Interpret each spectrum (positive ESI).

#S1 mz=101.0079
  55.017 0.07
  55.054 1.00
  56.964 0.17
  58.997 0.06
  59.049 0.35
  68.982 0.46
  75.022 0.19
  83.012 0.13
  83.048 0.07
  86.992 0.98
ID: Likely magnesium adduct ion: MgC2H5O3+. A better scan would help confirm this. tR 4.6 min.

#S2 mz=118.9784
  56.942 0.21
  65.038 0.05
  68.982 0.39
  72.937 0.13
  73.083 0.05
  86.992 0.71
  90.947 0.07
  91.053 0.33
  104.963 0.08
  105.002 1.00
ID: Likely iron adduct ion: FeC2H7O2+. A better scan would help confirm this. tR 4.4 min.

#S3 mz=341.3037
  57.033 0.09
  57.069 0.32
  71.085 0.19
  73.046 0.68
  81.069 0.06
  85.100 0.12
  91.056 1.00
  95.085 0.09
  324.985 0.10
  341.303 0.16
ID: Composition C21H41O3+; not identified further. A better scan would help confirm this. Some main peaks are unassigned, so the spectrum may be mixed. tR 4.5 min.

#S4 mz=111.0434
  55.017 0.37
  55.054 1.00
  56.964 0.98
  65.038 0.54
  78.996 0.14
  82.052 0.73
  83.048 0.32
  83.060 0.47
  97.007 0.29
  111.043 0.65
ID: C6H7O2+; most likely C6H6O2 as [M+H]+. No structure assigned. tR 4.5 min.

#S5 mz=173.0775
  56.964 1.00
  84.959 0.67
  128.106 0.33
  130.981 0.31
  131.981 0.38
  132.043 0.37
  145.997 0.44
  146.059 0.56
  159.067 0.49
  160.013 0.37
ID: Ion formula probably C6H14NaO4+. This ion alone may not settle the call. Some main peaks are unassigned, so the spectrum may be mixed. tR 4.5 min.

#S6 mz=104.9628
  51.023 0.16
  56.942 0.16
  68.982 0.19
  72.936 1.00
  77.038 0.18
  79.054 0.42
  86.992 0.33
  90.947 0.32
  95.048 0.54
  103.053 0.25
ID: Mass differences fit CH4O to 72.936. No confident formula. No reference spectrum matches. tR 4.6 min.

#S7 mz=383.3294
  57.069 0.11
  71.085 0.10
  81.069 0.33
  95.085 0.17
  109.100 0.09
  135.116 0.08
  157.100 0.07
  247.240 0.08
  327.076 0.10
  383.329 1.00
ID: [M+H]+ of C27H42O; a weak lead is 3,5-cholestadien-7-one, CC(C)CCCC(C)C1CCC2C3C(=O)C=C4C=CCCC4(C)C3CCC12C or something close to it. tR 4.6 min.
Candidates for C27H42O [M+H]+, with the chance of each: 3,5-cholestadien-7-one, CC(C)CCCC(C)C1CCC2C3C(=O)C=C4C=CCCC4(C)C3CCC12C 0.41; CC(C)CCCC(C)C1CCC2C3=CC=C4CC(=O)CCC4(C)C3CCC21C 0.20; CC(C)CCCC(C)C1CCC2C3=CC(=O)C4CC=CCC4(C)C3CCC21C 0.06; other 0.33
Peaks: 57.069 C4H9+; 71.085 C5H11+; 81.069 C6H9+; 95.085 C7H11+; 109.100 C8H13+; 135.116 C10H15+; 157.100 C12H13+; 247.240 C18H31+; 383.329 precursor

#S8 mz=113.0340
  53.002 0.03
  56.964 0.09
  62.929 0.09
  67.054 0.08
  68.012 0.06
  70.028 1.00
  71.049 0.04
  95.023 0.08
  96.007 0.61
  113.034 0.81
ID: [M+H]+ of C4H4N2O2; best candidate, uncertain: Uracil, O=c1cc[nH]c(=O)[nH]1. tR 4.6 min.
Candidates for C4H4N2O2 [M+H]+, with the chance of each: Uracil, O=c1cc[nH]c(=O)[nH]1 0.61; other 0.39
Peaks: 68.012 C3H2NO+; 70.028 C3H4NO+; 95.023 C4H3N2O+; 96.007 C4H2NO2+; 113.034 precursor

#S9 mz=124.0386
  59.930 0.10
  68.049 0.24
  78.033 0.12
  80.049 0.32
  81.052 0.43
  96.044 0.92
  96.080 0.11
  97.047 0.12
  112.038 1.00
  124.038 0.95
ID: C6H6NO2+; most likely C6H5NO2 as [M+H]+. No structure assigned. tR 4.4 min.
Peaks: 68.049 C4H6N+; 78.033 C5H4N+; 80.049 C5H6N+; 96.044 C5H6NO+; 124.038 precursor

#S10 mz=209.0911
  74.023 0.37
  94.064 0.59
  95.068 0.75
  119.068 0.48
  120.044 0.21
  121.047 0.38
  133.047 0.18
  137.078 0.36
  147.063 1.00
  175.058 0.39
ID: Composition C10H13N2O3+; not identified further. Some main peaks are unassigned, so the spectrum may be mixed. tR 4.6 min.

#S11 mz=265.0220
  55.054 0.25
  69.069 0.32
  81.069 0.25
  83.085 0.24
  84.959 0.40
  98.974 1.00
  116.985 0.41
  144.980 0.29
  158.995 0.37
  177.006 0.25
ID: Mass differences fit C6H12O6 to 84.959. Low-mass fragments fit 55.054 C4H7+. No confident formula. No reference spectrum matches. tR 4.5 min.

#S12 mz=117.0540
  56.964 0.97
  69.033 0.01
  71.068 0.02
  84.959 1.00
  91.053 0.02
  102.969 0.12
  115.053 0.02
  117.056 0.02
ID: Ion formula probably C5H9O3+. This spectrum alone may not be enough to confirm it. Some main peaks are unassigned, so the spectrum may be mixed. tR 4.6 min.

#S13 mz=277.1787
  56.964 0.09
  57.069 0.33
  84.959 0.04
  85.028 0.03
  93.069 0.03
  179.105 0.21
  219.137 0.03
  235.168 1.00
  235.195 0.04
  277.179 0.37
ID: [M+H]+ of C17H24O3; a weak lead is (2,6-ditert-butyl-4-formylphenyl) acetate, CC(=O)Oc1c(C(C)(C)C)cc(C=O)cc1C(C)(C)C or something close to it. tR 4.4 min.
Candidates for C17H24O3 [M+H]+, with the chance of each: (2,6-ditert-butyl-4-formylphenyl) acetate, CC(=O)Oc1c(C(C)(C)C)cc(C=O)cc1C(C)(C)C 0.29; (2,4-ditert-butyl-6-formylphenyl) acetate, CC(=O)Oc1c(C=O)cc(C(C)(C)C)cc1C(C)(C)C 0.05; (3,6-ditert-butyl-2-formylphenyl) acetate, CC(=O)Oc1c(C(C)(C)C)ccc(C(C)(C)C)c1C=O 0.03; CC(=O)OC=C1C=C(C(C)(C)C)C(=O)C(C(C)(C)C)=C1 0.03; other 0.60
Peaks: 57.069 C4H9+; 179.105 C11H15O2+; 235.168 C15H23O2+; 277.179 precursor

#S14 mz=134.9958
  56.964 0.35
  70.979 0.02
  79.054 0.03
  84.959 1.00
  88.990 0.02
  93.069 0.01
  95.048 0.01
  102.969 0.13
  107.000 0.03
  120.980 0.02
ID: Likely calcium adduct ion: CaC2H7O4+. tR 4.6 min.

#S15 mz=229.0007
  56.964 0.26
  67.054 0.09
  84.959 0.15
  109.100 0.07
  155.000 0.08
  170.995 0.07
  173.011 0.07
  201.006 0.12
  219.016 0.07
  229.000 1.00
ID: Mass differences fit CO to 201.006, C2H2O3 to 155.000. No confident formula. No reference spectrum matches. tR 4.5 min.

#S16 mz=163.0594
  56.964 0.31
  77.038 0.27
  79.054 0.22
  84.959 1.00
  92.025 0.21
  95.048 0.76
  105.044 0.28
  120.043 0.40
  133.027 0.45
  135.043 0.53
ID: Ion formula probably C6H11O5+. Some main peaks are unassigned, so the spectrum may be mixed. tR 4.6 min.

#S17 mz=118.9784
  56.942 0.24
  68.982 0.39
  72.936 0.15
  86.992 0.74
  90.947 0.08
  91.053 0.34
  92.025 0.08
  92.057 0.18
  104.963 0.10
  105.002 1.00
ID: Likely iron adduct ion: FeC2H7O2+. A better scan would help confirm this. tR 4.6 min.

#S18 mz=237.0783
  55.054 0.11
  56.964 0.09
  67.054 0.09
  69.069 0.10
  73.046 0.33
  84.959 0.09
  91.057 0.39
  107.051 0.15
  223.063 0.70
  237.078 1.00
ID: Likely siloxane background ion. tR 4.6 min.

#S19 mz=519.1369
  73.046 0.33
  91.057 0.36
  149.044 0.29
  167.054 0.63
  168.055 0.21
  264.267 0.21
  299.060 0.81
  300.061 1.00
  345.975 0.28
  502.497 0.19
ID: No confident formula. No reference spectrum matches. tR 4.4 min.

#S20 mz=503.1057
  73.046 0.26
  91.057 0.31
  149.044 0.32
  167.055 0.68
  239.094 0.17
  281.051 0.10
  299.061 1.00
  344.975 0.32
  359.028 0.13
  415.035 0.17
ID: Likely siloxane background ion. tR 4.5 min.

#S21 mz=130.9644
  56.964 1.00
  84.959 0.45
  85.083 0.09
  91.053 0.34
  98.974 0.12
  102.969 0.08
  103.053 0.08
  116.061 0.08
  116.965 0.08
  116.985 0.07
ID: Likely calcium adduct ion: CaC2H3O4+. A better scan would help confirm this. tR 4.5 min.

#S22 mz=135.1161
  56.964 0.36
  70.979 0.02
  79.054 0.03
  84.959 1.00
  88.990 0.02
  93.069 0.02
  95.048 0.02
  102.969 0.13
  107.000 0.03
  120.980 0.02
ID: Ion formula probably C10H15+. This ion alone may not settle the call. Some main peaks are unassigned, so the spectrum may be mixed. tR 4.5 min.

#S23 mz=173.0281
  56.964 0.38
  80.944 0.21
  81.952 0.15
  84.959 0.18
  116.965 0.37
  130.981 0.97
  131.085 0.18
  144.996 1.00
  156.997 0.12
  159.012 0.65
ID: Likely inorganic or metal-containing ion. A better scan would help confirm this. tR 4.6 min.

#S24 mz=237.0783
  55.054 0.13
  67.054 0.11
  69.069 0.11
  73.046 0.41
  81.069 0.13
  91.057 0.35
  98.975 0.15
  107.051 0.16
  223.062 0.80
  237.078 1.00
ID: Likely siloxane background ion. tR 4.4 min.

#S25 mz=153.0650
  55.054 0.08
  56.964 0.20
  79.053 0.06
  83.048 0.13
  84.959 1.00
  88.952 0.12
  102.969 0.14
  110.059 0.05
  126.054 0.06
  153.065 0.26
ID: Ion formula probably C7H9N2O2+. This spectrum alone may not be enough to confirm it. Some main peaks are unassigned, so the spectrum may be mixed. tR 4.5 min.

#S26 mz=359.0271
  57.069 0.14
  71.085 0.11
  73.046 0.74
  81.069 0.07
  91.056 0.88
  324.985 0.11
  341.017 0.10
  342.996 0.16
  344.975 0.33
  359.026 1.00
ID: Low-mass fragments fit 81.069 C6H9+, 71.085 C5H11+, 57.069 C4H9+. No confident formula. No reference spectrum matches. tR 4.5 min.

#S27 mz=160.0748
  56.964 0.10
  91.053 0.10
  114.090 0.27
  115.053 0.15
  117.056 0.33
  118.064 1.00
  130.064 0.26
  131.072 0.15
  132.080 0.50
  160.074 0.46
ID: [M+H]+ of C10H9NO; probably Indole-3-acetaldehyde, O=CCc1c[nH]c2ccccc12 or a near isomer. tR 4.5 min.
Candidates for C10H9NO [M+H]+, with the chance of each: Indole-3-acetaldehyde, O=CCc1c[nH]c2ccccc12 0.39; other 0.61
Peaks: 91.053 C7H7+; 115.053 C9H7+; 117.056 C8H7N+•; 118.064 C8H8N+; 130.064 C9H8N+; 131.072 C9H9N+•; 132.080 C9H10N+; 160.074 precursor

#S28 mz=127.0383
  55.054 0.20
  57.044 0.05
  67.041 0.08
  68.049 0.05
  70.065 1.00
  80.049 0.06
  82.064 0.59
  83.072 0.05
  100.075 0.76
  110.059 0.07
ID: Low-mass fragments fit 55.054 C4H7+. No confident formula. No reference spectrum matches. tR 4.6 min.

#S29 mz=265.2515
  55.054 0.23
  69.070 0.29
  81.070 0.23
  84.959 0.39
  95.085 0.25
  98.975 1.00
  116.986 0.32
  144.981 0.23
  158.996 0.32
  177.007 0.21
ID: Composition C18H33O+; not identified further. Some main peaks are unassigned, so the spectrum may be mixed. tR 4.5 min.

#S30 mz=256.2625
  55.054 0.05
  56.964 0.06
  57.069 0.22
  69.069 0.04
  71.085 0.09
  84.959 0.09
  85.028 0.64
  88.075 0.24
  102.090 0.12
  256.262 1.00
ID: Composition C16H34NO+; not identified further. tR 4.5 min.

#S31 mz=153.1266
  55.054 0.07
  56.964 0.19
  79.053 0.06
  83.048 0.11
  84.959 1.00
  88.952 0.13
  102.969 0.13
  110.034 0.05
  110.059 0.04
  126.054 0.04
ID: C10H17O+; most likely C10H16O as [M+H]+. No structure assigned. Some main peaks are unassigned, so the spectrum may be mixed. tR 4.6 min.

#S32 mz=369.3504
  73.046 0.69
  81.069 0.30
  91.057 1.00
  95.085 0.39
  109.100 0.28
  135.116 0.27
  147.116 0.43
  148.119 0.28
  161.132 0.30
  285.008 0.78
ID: Composition C27H45+; not identified further. A better scan would help confirm this. Some main peaks are unassigned, so the spectrum may be mixed. tR 4.6 min.

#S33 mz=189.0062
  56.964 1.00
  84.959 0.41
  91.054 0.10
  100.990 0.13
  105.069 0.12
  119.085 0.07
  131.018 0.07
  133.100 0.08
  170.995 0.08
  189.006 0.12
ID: Likely calcium adduct ion: CaC5H9O5+. A better scan would help confirm this. tR 4.5 min.

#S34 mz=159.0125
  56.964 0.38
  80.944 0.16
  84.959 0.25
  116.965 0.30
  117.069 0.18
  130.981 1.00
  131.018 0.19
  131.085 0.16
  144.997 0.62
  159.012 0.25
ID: Mass differences fit CO to 131.018, C2H4 to 130.981, C3H6 to 116.965. No confident formula. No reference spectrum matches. tR 4.6 min.

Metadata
Species: Homo sapiens
Instrument: Orbitrap Fusion Lumos
Preparation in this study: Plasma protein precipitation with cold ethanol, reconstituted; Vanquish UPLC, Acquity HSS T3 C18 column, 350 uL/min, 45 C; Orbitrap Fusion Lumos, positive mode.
This injection: extract: cold ethanol protein precipitation; group: suite 1 material A; method: C18 HSS T3, positive mode; material: plasma (NIST RM 8231 suite)
Project: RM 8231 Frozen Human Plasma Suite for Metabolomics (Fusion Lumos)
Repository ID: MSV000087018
